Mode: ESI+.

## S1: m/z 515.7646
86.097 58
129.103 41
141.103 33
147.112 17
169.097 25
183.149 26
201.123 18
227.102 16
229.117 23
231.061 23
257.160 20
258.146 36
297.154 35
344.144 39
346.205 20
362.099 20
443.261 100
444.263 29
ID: By mass alone: 141.103 C7H13N2O+, 86.097 C5H12N+. Often a marker: 86.097 (leucine or isoleucine immonium); isomers are possible. It comes off at 3.4 min.

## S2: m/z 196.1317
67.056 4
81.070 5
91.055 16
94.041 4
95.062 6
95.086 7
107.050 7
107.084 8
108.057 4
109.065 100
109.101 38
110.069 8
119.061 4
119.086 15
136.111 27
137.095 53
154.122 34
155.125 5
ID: Precursor loses C2H2O to 154.122, C2H4O2 to 136.111. By mass alone: 119.086 C9H11+, 109.101 C8H13+, 95.086 C7H11+, 91.055 C7H7+, 81.070 C6H9+. Often a marker: 91.055 (benzyl or tropylium); isomers are possible. It comes off at 3.6 min.

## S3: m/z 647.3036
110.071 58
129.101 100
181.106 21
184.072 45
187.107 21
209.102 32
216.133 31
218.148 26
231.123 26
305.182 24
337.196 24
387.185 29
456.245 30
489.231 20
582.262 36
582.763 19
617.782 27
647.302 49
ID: By mass alone: 110.071 C5H8N3+. Often a marker: 110.071 (histidine immonium); isomers are possible. It comes off at 3.6 min.

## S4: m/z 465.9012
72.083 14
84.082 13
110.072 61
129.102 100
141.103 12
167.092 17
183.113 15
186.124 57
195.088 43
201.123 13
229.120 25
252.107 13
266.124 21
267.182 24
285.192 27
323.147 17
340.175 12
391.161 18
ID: By mass alone: 84.082 C5H10N+. It comes off at 3.0 min.

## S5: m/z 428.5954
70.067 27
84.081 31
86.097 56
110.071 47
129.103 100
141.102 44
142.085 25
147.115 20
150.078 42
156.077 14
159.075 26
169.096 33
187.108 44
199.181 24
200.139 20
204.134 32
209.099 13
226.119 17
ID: By mass alone: 110.071 C5H8N3+, 86.097 C5H12N+, 84.081 C5H10N+. Often a marker: 110.071 (histidine immonium), 84.081 (lysine or pipecolate immonium); isomers are possible. It comes off at 3.1 min.

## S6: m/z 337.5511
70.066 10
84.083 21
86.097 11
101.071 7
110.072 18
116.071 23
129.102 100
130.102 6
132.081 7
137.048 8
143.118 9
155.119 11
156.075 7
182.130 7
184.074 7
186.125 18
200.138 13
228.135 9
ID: By mass alone: 132.081 C9H10N+, 116.071 C5H10NO2+, 101.071 C4H9N2O+, 86.097 C5H12N+, 70.066 C4H8N+. It comes off at 3.3 min.

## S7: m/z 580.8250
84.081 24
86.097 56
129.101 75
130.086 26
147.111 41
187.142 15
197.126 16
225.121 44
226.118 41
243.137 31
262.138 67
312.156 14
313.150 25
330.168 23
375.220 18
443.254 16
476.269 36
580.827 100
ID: By mass alone: 86.097 C5H12N+, 84.081 C5H10N+. Often a marker: 84.081 (lysine or pipecolate immonium); isomers are possible. It comes off at 3.7 min.

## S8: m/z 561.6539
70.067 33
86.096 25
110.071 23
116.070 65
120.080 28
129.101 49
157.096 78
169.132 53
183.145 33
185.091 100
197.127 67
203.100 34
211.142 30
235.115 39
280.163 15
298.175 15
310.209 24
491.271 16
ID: By mass alone: 120.080 C8H10N+, 116.070 C5H10NO2+, 86.096 C5H12N+. Often a marker: 120.080 (phenylalanine immonium); isomers are possible. It comes off at 3.7 min.

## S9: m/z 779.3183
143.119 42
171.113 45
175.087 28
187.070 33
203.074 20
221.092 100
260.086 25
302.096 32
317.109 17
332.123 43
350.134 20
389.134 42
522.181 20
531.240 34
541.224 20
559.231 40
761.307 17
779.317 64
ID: Precursor loses H2O to 761.307. By mass alone: 143.119 C7H15N2O+. It comes off at 3.5 min.

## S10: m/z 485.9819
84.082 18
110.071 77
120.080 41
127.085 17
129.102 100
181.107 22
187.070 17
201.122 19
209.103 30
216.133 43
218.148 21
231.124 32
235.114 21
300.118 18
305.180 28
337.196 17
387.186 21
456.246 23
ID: By mass alone: 120.080 C8H10N+, 84.082 C5H10N+. Often a marker: 120.080 (phenylalanine immonium), 84.082 (lysine or pipecolate immonium); isomers are possible. It comes off at 3.5 min.

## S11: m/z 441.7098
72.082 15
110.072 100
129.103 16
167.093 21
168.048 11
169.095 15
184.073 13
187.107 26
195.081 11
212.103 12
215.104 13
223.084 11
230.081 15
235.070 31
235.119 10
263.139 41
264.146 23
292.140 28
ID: By mass alone: 72.082 C4H10N+. It comes off at 3.2 min.

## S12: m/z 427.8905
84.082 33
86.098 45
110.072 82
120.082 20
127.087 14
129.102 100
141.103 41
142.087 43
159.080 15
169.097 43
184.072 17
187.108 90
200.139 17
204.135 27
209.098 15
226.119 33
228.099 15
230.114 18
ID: By mass alone: 120.082 C8H10N+, 86.098 C5H12N+. Often a marker: 120.082 (phenylalanine immonium); isomers are possible. It comes off at 3.1 min.

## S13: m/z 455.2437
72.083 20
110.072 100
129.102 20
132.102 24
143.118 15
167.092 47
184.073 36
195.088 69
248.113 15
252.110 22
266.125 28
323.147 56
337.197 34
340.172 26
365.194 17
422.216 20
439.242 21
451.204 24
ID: No annotation. It comes off at 3.1 min.

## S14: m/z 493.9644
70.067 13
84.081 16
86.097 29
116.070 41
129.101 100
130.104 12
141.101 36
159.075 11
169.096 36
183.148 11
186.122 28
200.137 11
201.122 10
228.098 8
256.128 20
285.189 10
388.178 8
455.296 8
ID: By mass alone: 116.070 C5H10NO2+, 86.097 C5H12N+, 84.081 C5H10N+. Often a marker: 84.081 (lysine or pipecolate immonium); isomers are possible. It comes off at 3.7 min.

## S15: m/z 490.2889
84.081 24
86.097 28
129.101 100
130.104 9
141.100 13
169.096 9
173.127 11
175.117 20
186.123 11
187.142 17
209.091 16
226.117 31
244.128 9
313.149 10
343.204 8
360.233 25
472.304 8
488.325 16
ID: By mass alone: 86.097 C5H12N+, 84.081 C5H10N+. Often a marker: 86.097 (leucine or isoleucine immonium), 84.081 (lysine or pipecolate immonium); isomers are possible. It comes off at 3.7 min.

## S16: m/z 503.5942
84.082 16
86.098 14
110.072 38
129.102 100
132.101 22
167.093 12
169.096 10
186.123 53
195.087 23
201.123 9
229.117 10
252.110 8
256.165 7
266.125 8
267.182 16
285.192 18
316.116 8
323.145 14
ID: By mass alone: 86.098 C5H12N+, 84.082 C5H10N+. Often a marker: 84.082 (lysine or pipecolate immonium); isomers are possible. It comes off at 3.4 min.

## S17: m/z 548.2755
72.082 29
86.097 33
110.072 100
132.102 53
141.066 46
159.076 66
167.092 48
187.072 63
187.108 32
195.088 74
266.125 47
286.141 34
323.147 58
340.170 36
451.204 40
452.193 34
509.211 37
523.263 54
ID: By mass alone: 159.076 C6H11N2O3+, 141.066 C6H9N2O2+, 86.097 C5H12N+. Often a marker: 86.097 (leucine or isoleucine immonium); isomers are possible. It comes off at 3.3 min.

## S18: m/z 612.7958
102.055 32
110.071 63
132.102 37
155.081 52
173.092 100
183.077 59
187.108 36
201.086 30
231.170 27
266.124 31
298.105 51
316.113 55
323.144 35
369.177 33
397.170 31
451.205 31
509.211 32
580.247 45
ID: By mass alone: 173.092 C7H13N2O3+, 110.071 C5H8N3+, 102.055 C4H8NO2+. Often a marker: 110.071 (histidine immonium); isomers are possible. It comes off at 3.4 min.

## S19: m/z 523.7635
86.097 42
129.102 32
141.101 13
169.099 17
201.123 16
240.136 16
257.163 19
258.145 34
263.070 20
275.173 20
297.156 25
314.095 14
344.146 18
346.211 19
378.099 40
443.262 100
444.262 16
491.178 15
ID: By mass alone: 86.097 C5H12N+. It comes off at 3.1 min.

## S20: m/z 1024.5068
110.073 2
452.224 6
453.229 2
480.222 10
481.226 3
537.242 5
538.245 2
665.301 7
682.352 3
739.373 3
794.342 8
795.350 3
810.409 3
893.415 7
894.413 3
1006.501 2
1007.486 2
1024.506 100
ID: Precursor loses NH3 to 1007.486, H2O to 1006.501. It comes off at 3.4 min.

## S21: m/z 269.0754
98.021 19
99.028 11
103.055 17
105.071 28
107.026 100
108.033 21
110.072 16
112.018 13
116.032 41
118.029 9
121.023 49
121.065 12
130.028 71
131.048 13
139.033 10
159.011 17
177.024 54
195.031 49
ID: By mass alone: 105.071 C8H9+, 103.055 C8H7+. It comes off at 3.0 min.

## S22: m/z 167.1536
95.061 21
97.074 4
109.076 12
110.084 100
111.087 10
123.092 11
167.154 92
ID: Ranked ion formulas (unconfirmed): C10H19N2+, score 0.70. Top candidate: [M+H]+ of C10H18N2. Under C10H19N2+: fragment formulas: 123.092 C7H11N2+, 109.076 C6H9N2+, 95.061 C5H7N2+. It comes off at 3.5 min.

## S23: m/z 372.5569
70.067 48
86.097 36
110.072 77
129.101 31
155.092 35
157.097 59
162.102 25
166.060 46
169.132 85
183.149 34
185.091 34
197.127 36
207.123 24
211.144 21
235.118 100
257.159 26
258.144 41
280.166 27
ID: By mass alone: 162.102 C9H12N3+, 86.097 C5H12N+. It comes off at 3.5 min.

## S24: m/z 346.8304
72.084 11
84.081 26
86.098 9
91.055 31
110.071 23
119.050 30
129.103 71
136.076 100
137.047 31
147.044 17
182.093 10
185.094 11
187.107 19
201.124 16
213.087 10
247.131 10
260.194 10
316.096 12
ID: By mass alone: 110.071 C5H8N3+, 91.055 C7H7+, 86.098 C5H12N+, 84.081 C5H10N+. Often a marker: 110.071 (histidine immonium), 91.055 (benzyl or tropylium), 84.081 (lysine or pipecolate immonium); isomers are possible. It comes off at 3.0 min.

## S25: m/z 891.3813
147.076 21
159.091 28 C10H11N2+
315.129 16
316.129 41
333.155 94
334.158 17
344.144 31
389.127 17
531.240 18
541.224 19
559.232 43
686.295 15
717.315 15
745.311 32
746.316 17
888.427 28
889.430 19
891.381 100 C38H55N10O15+ (precursor)
ID: [M+H]+ of C38H54N10O15; a weak lead is CC(C)CC(NC(=O)CN)C(=O)NC(CO)C(=O)NC(CC(=O)O)C(=O)NCC(=O)NC(CCC(=O)O)C(=O)NC(Cc1c[nH]c2ccccc12)C(=O)NC(CCC(N)=O)C(=O)O or something close to it. Likely class: Polypeptides. (p = 0.51). It comes off at 3.5 min.

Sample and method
Source given for the study: food metagenome
Mass spectrometer: maXis
Study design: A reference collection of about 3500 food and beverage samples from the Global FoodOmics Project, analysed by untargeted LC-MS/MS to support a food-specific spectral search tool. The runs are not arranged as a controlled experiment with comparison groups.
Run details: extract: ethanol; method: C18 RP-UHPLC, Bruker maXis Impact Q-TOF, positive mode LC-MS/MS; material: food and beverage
Project: Global Foodomics dataset 3500
